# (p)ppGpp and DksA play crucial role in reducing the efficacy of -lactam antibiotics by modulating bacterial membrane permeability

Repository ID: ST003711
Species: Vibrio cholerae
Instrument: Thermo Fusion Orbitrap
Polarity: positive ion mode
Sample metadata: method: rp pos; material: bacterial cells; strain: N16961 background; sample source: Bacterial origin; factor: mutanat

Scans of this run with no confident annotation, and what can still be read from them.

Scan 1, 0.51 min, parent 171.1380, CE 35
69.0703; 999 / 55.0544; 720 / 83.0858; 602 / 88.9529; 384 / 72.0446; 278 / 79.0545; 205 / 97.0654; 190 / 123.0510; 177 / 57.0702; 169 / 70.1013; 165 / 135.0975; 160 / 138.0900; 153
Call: Likely formula C10H18O2 ([M+H]+, ion C10H19O2+). Estimated probability 0.87. The spectrum may be mixed.
Candidates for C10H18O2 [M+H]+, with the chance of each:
1-Octen-3-yl acetate, C=CC(CCCCC)OC(C)=O 0.22
1,5-dimethyl-4-hexenyl acetate, CC(=O)OC(C)CCC=C(C)C 0.04
something else 0.74
Annotated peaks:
55.0544 C4H7+
57.0702 C4H9+
69.0703 C5H9+
79.0545 C6H7+
83.0858 C6H11+
97.0654 C6H9O+

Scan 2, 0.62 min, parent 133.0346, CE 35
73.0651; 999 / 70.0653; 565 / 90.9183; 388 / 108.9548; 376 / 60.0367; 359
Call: Reads as magnesium adduct ion (MgC3H9O4+). A better scan would help confirm this. Estimated probability 0.95. The spectrum may be mixed.

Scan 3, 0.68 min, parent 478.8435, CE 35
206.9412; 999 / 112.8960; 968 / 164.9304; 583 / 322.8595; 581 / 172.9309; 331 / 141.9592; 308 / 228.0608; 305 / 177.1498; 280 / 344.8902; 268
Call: Likely inorganic or metal-containing ion. Estimated probability 0.65. The spectrum may be mixed.

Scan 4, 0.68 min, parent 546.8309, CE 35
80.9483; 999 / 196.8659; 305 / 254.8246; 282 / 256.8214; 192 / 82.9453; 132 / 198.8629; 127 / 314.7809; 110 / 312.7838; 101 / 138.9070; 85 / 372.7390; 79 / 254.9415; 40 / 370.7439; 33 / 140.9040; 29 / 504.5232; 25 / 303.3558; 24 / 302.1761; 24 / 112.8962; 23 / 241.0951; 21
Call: Likely inorganic or metal-containing ion. Estimated probability 0.80.

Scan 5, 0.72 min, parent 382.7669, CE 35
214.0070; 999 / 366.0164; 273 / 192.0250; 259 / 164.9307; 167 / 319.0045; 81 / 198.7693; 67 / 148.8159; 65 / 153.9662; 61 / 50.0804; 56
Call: Likely inorganic or metal-containing ion. A better scan would help confirm this. Estimated probability 0.78.

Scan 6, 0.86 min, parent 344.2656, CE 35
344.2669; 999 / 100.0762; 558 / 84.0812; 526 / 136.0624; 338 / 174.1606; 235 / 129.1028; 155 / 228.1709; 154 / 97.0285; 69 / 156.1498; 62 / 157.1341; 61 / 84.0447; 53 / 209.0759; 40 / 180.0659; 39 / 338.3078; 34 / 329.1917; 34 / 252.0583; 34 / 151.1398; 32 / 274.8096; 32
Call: Candidate ion formulas, none certain: C16H34N5O3+ 0.80. The first would be C16H33N5O3 as [M+H]+. Under C16H34N5O3+: fragment formulas: 228.1709 C11H22N3O2+, 180.0659 C9H10NO3+, 174.1606 C8H20N3O+, 157.1341 C8H17N2O+, 156.1498 C8H18N3+, 136.0624 C5H6N5+, 129.1028 C6H13N2O+, 100.0762 C5H10NO+, 97.0285 C5H5O2+, 84.0812 C5H10N+, 84.0447 C4H6NO+.

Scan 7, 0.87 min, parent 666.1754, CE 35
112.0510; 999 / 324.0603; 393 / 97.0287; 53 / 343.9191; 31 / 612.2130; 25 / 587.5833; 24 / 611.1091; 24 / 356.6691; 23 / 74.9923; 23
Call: By mass alone: 112.0510 C4H6N3O+, 97.0287 C5H5O2+. Candidate ion formulas, none certain: C32H32N3O11S+ 0.19.

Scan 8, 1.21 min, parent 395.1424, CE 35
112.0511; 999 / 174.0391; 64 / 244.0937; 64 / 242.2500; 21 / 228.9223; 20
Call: By mass alone: 112.0511 C4H6N3O+. Candidate ion formulas, none certain: C14H19N8O6+ 0.10.

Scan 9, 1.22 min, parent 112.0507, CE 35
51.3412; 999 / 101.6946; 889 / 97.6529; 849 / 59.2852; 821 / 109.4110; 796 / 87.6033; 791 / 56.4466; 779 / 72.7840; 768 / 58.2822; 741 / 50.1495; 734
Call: Composition C4H6N3O+; not identified further. A better scan would help confirm this. Some main peaks are unassigned, so the spectrum may be mixed.

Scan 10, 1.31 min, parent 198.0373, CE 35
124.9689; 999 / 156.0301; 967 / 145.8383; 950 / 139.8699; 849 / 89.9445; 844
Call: Likely inorganic or metal-containing ion. Estimated probability 0.65.

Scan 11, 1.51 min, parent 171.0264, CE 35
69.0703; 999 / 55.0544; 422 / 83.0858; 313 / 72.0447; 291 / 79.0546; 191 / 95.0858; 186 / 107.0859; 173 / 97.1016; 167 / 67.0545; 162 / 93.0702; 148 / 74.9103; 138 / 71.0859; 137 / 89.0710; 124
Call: Unassigned. The spectrum may be mixed.

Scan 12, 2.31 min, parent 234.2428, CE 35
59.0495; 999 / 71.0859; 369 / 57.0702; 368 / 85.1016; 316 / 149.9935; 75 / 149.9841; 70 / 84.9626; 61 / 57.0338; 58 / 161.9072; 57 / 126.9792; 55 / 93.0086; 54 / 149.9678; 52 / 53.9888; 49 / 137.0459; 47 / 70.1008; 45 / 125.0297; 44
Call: Likely formula C13H28O2 ([M+NH4]+, ion C13H32NO2+). Estimated probability 0.89.
Annotated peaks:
57.0338 C3H5O+
57.0702 C4H9+
59.0495 C3H7O+
71.0859 C5H11+
85.1016 C6H13+

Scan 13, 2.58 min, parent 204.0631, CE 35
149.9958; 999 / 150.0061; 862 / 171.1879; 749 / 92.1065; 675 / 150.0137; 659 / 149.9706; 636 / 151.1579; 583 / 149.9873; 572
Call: Composition C9H11NNaO3+; not identified further. This ion alone may not settle the call. Some main peaks are unassigned, so the spectrum may be mixed.

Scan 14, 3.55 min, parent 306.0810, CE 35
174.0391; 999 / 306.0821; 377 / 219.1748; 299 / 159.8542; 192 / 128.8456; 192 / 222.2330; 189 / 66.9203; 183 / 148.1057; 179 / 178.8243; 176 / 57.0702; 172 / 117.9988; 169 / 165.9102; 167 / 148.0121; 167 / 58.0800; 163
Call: Composition C10H13N5NaO5+; not identified further. This ion alone may not settle the call. Some main peaks are unassigned, so the spectrum may be mixed.

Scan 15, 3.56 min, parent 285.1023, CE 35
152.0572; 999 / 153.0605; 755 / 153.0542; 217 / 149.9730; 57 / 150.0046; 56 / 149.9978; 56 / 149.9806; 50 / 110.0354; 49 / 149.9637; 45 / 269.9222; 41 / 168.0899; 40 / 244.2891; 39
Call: Likely formula C10H13N5O5 ([M+H]+, ion C10H14N5O5+). What was isolated is the M+1 isotope of that ion. Estimated probability 0.91.

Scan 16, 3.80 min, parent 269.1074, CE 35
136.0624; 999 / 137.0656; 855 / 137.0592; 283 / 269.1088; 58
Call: Composition C10H14N5O4+; not identified further. What was isolated is the M+1 isotope of that ion. Estimated probability 0.97.

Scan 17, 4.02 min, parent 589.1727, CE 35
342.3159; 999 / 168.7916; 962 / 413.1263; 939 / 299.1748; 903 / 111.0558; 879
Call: Composition C20H26N10NaO10+; not identified further. This ion alone may not settle the call. Estimated probability 0.97.
Annotated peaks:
111.0558 C5H7N2O+
413.1263 C10H18N10NaO7+

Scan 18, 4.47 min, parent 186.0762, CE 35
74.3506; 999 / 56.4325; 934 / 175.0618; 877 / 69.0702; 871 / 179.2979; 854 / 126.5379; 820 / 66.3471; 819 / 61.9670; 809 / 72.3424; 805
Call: Best ion formula, uncertain: C8H12NO4+. Some main peaks are unassigned, so the spectrum may be mixed.

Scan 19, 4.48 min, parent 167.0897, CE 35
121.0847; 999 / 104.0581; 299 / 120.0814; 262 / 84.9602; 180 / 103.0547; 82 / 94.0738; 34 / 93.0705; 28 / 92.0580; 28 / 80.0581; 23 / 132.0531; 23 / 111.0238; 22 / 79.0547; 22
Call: Composition C9H12NO2+; not identified further. What was isolated is the M+1 isotope of that ion.

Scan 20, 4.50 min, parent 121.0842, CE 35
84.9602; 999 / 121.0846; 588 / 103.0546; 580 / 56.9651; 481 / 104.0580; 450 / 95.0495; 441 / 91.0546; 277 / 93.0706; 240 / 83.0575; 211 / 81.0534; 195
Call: Composition C8H10N+; not identified further. What was isolated is the M+1 isotope of that ion. The spectrum may be mixed.

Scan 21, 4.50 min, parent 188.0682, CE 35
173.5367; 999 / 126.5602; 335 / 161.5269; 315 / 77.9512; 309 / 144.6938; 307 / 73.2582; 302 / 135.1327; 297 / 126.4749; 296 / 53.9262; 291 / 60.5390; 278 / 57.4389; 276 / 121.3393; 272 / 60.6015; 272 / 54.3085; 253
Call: Composition C9H11NNaO2+; not identified further. This ion alone may not settle the call. Some main peaks are unassigned, so the spectrum may be mixed.

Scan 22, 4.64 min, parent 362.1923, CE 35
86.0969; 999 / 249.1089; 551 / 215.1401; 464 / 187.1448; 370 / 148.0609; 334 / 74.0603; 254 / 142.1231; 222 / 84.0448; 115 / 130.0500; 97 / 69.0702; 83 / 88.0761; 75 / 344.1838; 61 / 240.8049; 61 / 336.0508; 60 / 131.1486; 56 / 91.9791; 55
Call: Tentatively Thr-Ile-Glu, CCC(C)C(NC(=O)C(N)C(C)O)C(=O)NC(CCC(=O)O)C(=O)O or a related isomer (C15H27N3O7, [M+H]+). Estimated probability 0.51.
Annotated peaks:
69.0702 C5H9+
74.0603 C3H8NO+
84.0448 C4H6NO+
86.0969 C5H12N+
88.0761 C4H10NO+
130.0500 C5H8NO3+
142.1231 C8H16NO+
148.0609 C5H10NO4+
187.1448 C9H19N2O2+
215.1401 C10H19N2O3+
249.1089 C9H17N2O6+
344.1838 C15H26N3O6+

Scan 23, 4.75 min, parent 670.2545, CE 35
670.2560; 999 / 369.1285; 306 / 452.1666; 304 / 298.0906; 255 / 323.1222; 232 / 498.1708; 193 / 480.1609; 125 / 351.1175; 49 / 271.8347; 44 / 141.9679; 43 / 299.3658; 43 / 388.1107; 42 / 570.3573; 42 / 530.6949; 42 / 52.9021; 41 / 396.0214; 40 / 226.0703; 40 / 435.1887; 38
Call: Likely formula C26H41N5O14 ([M+Na]+, ion C26H41N5NaO14+). This ion alone may not settle the call. Estimated probability 0.74.
Annotated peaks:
298.0906 C11H17NNaO7+
351.1175 C14H20N2NaO7+
369.1285 C14H22N2NaO8+
452.1666 C18H27N3NaO9+
670.2560 C26H41N5NaO14+ (precursor)

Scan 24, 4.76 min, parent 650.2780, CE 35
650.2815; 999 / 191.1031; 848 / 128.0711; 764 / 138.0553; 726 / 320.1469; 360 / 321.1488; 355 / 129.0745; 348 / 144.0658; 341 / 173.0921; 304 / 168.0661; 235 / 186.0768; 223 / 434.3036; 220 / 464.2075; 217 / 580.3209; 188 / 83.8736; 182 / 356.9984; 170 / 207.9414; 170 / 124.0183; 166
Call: By mass alone: 168.0661 C8H10NO3+, 144.0658 C6H10NO3+, 138.0553 C7H8NO2+, 128.0711 C6H10NO2+.

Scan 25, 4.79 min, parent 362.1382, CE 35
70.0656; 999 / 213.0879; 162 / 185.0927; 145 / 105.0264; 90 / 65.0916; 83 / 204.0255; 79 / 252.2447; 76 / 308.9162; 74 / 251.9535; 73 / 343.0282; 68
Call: Best ion formula, uncertain: C14H24N3O6S+. Estimated probability 0.77.
Candidates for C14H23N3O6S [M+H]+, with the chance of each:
Asp-Pro-Met, CSCCC(NC(=O)C1CCCN1C(=O)C(N)CC(=O)O)C(=O)O 0.07
Pro-Asp-Met, CSCCC(NC(=O)C(CC(=O)O)NC(=O)C1CCCN1)C(=O)O 0.07
something else 0.86
Annotated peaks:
70.0656 C4H8N+
185.0927 C8H13N2O3+
204.0255 C5H6N3O6+
213.0879 C9H13N2O4+
